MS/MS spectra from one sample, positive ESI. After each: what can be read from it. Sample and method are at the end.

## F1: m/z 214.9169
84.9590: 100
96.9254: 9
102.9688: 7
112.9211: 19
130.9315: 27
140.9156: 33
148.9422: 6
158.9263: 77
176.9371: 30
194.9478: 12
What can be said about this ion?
Likely inorganic or metal-containing ion. Confidence 0.80. It comes off at 13 s.

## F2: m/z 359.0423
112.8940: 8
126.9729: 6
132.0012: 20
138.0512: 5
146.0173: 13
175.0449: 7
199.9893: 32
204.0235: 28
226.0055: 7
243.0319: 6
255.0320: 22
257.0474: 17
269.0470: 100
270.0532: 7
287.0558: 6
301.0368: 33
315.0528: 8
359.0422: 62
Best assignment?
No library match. Tentative formulas, best first: C15H11N4O5S+ (score 0.10, explains 96%). It comes off at 14 s.

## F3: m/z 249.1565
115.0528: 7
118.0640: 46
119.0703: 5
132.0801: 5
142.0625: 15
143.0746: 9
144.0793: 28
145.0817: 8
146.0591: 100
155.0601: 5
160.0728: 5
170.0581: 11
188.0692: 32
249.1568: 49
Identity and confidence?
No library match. Tentative formulas, best first: C14H21N2O2+ (score 0.11, explains 56%). Fragments with one fitting formula: 132.0801 C9H10N+. It comes off at 100 s.

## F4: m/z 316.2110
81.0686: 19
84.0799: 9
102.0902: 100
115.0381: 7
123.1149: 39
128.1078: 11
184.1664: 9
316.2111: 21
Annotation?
Ion C16H30NO5+, likely [M+H]+ of C16H29NO5; structure open. Class: Fatty Acyls. Confidence 0.90. It comes off at 179 s.
Peak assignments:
  81.0686 = C6H9+
  84.0799 = C5H10N+
  102.0902 = C5H12NO+
  115.0381 = C5H7O3+
  123.1149 = C9H15+
  184.1664 = C11H22NO+
  316.2111 = C16H30NO5+ (precursor)
Candidates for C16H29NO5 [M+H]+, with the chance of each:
  COC(=O)CCC(=O)OCCN1C(C)(C)CC(O)CC1(C)C 0.11
  CC1(C)CC(OC(=O)CCCC(=O)O)CC(C)(C)N1CCO (in silico) 0.03
  COC(=O)CCC(=O)OC1CC(C)(C)N(CCO)C(C)(C)C1 (in silico) 0.03
  none of these 0.83

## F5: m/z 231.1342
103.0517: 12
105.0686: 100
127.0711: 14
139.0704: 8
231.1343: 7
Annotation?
Ion C11H15N6+, likely [M+H]+ of C11H14N6; structure open. Class: Benzene and substituted derivatives. Confidence 0.79. It comes off at 220 s.
Candidates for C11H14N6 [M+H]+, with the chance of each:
  2-N-[(2-methylphenyl)methyl]-1,3,5-triazine-2,4,6-triamine, Cc1ccccc1CNc1nc(N)nc(N)n1 0.50
  2-N-[(4-methylphenyl)methyl]-1,3,5-triazine-2,4,6-triamine, Cc1ccc(CNc2nc(N)nc(N)n2)cc1 0.04
  none of these 0.46

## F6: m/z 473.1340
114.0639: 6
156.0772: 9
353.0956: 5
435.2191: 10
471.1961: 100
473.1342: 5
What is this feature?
Ion C18H25N4O9S+, likely [M+H]+ of C18H24N4O9S; structure open. Much of the strong signal is not assigned to this ion. It comes off at 227 s.

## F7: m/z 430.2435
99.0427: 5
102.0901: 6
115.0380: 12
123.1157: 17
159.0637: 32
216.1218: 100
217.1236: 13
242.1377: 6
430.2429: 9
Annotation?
Likely COC(=O)CCC(=O)OCCN1C(C)(C)CC(OC(=O)CCC(=O)OC)CC1(C)C (C21H35NO8, [M+H]+). Class: Carboxylic acids and derivatives. Confidence 0.78. It comes off at 240 s.
Peak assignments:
  99.0427 = C5H7O2+
  102.0901 = C5H12NO+
  115.0380 = C5H7O3+
  123.1157 = C9H15+
  159.0637 = C7H11O4+
  216.1218 = C10H18NO4+
  242.1377 = C12H20NO4+
  430.2429 = C21H36NO8+ (precursor)
Candidates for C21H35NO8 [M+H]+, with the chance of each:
  COC(=O)CCC(=O)OCCN1C(C)(C)CC(OC(=O)CCC(=O)OC)CC1(C)C 0.78
  none of these 0.22

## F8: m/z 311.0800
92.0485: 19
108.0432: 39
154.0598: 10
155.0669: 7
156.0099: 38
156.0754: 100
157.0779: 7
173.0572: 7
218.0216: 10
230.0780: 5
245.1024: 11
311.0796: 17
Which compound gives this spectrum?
Likely Sulfadimethoxine, COc1cc(NS(=O)(=O)c2ccc(N)cc2)nc(OC)n1 (C12H14N4O4S, [M+H]+). Class: Benzene and substituted derivatives. Confidence 0.79. It comes off at 267 s.
Peak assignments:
  92.0485 = C6H6N+
  108.0432 = C6H6NO+
  154.0598 = C6H8N3O2+
  156.0099 = C6H6NO2S+
  156.0754 = C6H10N3O2+
  218.0216 = C6H8N3O4S+ loss of C6H7N
  245.1024 = C12H13N4O2+ loss of H2O2S
  311.0796 = C12H15N4O4S+ (precursor)
Candidates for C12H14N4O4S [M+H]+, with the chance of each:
  Sulfadimethoxine, COc1cc(NS(=O)(=O)c2ccc(N)cc2)nc(OC)n1 0.79
  sulphamoprine, COc1cc(OC)nc(NS(=O)(=O)c2ccc(N)cc2)n1 0.09
  Sulfadoxine, COc1ncnc(NS(=O)(=O)c2ccc(N)cc2)c1OC 0.05
  none of these 0.07

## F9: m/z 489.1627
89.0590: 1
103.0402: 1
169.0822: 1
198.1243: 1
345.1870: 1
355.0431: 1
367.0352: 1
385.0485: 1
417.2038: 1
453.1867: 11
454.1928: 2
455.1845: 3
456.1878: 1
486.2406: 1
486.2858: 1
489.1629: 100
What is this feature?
Ion formula probably C24H31ClNaO7+. A better scan would help confirm this. Confidence 0.75. It comes off at 268 s.
Peak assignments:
  169.0822 = C7H14NaO3+
  453.1867 = C24H30NaO7+ loss of HCl
  489.1629 = C24H31ClNaO7+ (precursor)

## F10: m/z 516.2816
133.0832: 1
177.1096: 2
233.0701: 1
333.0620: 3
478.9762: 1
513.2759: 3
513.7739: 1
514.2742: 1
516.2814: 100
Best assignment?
Ion formula probably C22H46NO10S+. A better scan would help confirm this. It comes off at 268 s.

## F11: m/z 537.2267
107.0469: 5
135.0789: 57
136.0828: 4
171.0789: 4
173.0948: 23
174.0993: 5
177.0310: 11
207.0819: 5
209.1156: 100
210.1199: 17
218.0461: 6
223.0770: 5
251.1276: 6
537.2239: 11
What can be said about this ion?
Ion C26H37N2O8S+, likely [M+H]+ of C26H36N2O8S; structure open. Confidence 0.79. It comes off at 270 s.
Peak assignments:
  107.0469 = C7H7O+
  135.0789 = C9H11O+
  171.0789 = C12H11O+
  173.0948 = C12H13O+
  207.0819 = C12H15OS+
  209.1156 = C12H17O3+
  218.0461 = C8H12NO4S+
  537.2239 = C26H37N2O8S+ (precursor)
Candidates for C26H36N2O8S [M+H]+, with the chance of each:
  CC(C)(c1ccc(OCC(O)CO)cc1)c1ccc(OCC(O)CSCC(N)C(=O)NCC(=O)O)cc1 (in silico) 0.16
  none of these 0.84

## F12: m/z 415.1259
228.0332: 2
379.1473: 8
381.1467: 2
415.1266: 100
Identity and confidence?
Ion formula probably C25H25ClNaS+. A better scan would help confirm this. Confidence 0.78. It comes off at 273 s.
Peak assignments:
  379.1473 = C25H24NaS+ loss of HCl
  415.1266 = C25H25ClNaS+ (precursor)

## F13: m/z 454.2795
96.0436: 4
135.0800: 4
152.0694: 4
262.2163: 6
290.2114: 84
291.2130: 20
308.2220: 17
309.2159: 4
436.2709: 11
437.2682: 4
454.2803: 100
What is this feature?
Ion C24H40NO7+, likely [M+H]+ of C24H39NO7; structure open. Confidence 0.87. It comes off at 274 s.
Peak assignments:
  96.0436 = C5H6NO+
  135.0800 = C9H11O+
  152.0694 = C8H10NO2+
  262.2163 = C17H28NO+
  290.2114 = C18H28NO2+
  308.2220 = C18H30NO3+
  309.2159 = C22H29O+
  454.2803 = C24H40NO7+ (precursor)

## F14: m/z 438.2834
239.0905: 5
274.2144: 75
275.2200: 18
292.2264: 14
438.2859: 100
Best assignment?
Ion formula probably C24H40NO6+. Confidence 0.57. It comes off at 281 s.
Peak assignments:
  239.0905 = C12H15O5+
  274.2144 = C18H28NO+
  292.2264 = C18H30NO2+
  438.2859 = C24H40NO6+ (precursor)

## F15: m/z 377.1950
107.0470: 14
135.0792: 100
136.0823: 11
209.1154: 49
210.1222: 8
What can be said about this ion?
Likely Bisphenol A bis(2,3-dihydroxypropyl) ether, CC(C)(c1ccc(OCC(O)CO)cc1)c1ccc(OCC(O)CO)cc1 (C21H28O6, [M+H]+). Class: Benzene and substituted derivatives. Confidence 0.85. It comes off at 291 s.
Peak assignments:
  107.0470 = C7H7O+
  135.0792 = C9H11O+
  209.1154 = C12H17O3+
Candidates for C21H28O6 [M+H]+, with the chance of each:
  Bisphenol A bis(2,3-dihydroxypropyl) ether, CC(C)(c1ccc(OCC(O)CO)cc1)c1ccc(OCC(O)CO)cc1 0.85
  none of these 0.15

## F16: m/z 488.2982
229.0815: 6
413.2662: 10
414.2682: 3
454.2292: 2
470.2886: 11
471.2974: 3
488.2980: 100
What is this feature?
Tentatively glycocholic acid, CC(CCC(=O)NCC(=O)O)C1CCC2C3C(O)CC4CC(O)CCC4(C)C3CC(O)C12C or a related isomer (C26H43NO6, [M+Na]+). A better scan would help confirm this. Confidence 0.55. It comes off at 320 s.
Peak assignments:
  470.2886 = C26H41NNaO5+ loss of H2O
  488.2980 = C26H43NNaO6+ (precursor)
Candidates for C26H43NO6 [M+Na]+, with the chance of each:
  CC(CCC(=O)NCC(=O)O)C1CCC2C3CC(O)C4CC(O)CCC4(C)C3CC(O)C12C 0.07
  glycocholic acid, CC(CCC(=O)NCC(=O)O)C1CCC2C3C(O)CC4CC(O)CCC4(C)C3CC(O)C12C 0.04
  none of these 0.89

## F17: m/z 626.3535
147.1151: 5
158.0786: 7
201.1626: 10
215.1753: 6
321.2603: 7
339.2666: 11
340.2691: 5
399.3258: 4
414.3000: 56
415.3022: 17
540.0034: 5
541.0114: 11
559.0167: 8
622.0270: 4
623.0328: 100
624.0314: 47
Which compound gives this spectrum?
Ion C32H52NO11+, likely [M+H]+ of C32H51NO11; structure open. Much of the strong signal is not assigned to this ion. It comes off at 321 s.

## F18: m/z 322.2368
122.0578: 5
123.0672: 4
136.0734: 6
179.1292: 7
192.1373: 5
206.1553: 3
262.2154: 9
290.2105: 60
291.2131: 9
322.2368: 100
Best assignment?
Tentatively methyl 12-(5-hydroxy-6-methyl-2-pyridinyl)dodecanoate, COC(=O)CCCCCCCCCCCc1ccc(O)c(C)n1 or a related isomer (C19H31NO3, [M+H]+). Confidence 0.50. It comes off at 321 s.
Peak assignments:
  122.0578 = C7H8NO+
  136.0734 = C8H10NO+
  192.1373 = C12H18NO+
  262.2154 = C17H28NO+ loss of C2H4O2
  290.2105 = C18H28NO2+ loss of CH4O
  322.2368 = C19H32NO3+ (precursor)
Candidates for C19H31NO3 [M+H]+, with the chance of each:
  methyl 12-(5-hydroxy-6-methyl-2-pyridinyl)dodecanoate, COC(=O)CCCCCCCCCCCc1ccc(O)c(C)n1 0.27
  none of these 0.73

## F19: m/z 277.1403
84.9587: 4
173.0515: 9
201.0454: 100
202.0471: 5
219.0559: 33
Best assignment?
Composition C14H22NaO4+; not identified further. Another ion of the same compound would help confirm this. Much of the strong signal is not assigned to this ion. It comes off at 336 s.

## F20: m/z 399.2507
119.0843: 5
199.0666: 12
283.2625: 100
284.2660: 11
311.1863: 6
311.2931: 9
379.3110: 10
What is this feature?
Composition C18H40O7P+; not identified further. Another ion of the same compound would help confirm this. Much of the strong signal is not assigned to this ion. It comes off at 443 s.

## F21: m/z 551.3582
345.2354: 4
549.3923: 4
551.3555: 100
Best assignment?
Ion formula probably C29H52NaO8+. Another ion of the same compound would help confirm this. It comes off at 463 s.

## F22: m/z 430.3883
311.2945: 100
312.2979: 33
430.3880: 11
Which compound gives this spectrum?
Tentatively bis(2-hydroxyethyl)-methyl-(2-octadecanoyloxyethyl)azanium, CCCCCCCCCCCCCCCCCC(=O)OCC[N+](C)(CCO)CCO or a related isomer (C25H52NO4, [M]+). Confidence 0.62. It comes off at 485 s.
Peak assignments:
  311.2945 = C20H39O2+
  430.3880 = C25H52NO4+ (precursor)
Candidates, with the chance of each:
  bis(2-hydroxyethyl)-methyl-(2-octadecanoyloxyethyl)azanium, CCCCCCCCCCCCCCCCCC(=O)OCC[N+](C)(CCO)CCO as [M]+ 0.62
  2-(2-prop-2-enoxyethoxy)ethyl octadecanoate, C=CCOCCOCCOC(=O)CCCCCCCCCCCCCCCCC as [M+NH4]+ 0.04
  2-[2-[2-(methylamino)ethoxy]ethoxy]ethyl octadecanoate, CCCCCCCCCCCCCCCCCC(=O)OCCOCCOCCNC as [M+H]+ 0.03
  none of these 0.31

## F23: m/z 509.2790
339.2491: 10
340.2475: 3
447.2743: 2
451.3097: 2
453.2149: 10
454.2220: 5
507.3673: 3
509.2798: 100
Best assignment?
Ion formula probably C29H43NaO4P+. Another ion of the same compound would help confirm this. It comes off at 497 s.

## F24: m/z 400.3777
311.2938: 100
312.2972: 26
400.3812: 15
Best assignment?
Ion formula probably C24H50NO3+. Confidence 0.86. It comes off at 498 s.
Peak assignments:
  311.2938 = C20H39O2+ loss of C4H11NO
Candidates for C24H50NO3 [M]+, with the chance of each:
  2-hydroxyethyl-dimethyl-(2-octadecanoyloxyethyl)azanium, CCCCCCCCCCCCCCCCCC(=O)OCC[N+](C)(C)CCO 0.45
  none of these 0.55

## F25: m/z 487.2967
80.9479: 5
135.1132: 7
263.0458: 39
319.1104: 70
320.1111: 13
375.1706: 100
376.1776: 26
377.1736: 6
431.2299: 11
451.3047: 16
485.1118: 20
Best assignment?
Tentatively CC(C)(C)c1cc2c(c(C(C)(C)C)c1)OP(=O)(O)Oc1c(cc(C(C)(C)C)cc1C(C)(C)C)C2 (C29H43O4P, [M+H]+). It comes off at 502 s.

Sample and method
Source: Homo sapiens
Mass spectrometer: maXis
Preparation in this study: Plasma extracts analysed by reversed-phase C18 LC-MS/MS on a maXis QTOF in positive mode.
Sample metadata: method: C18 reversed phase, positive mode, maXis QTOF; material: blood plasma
Title: ONR - Human-Plasma - QTOF
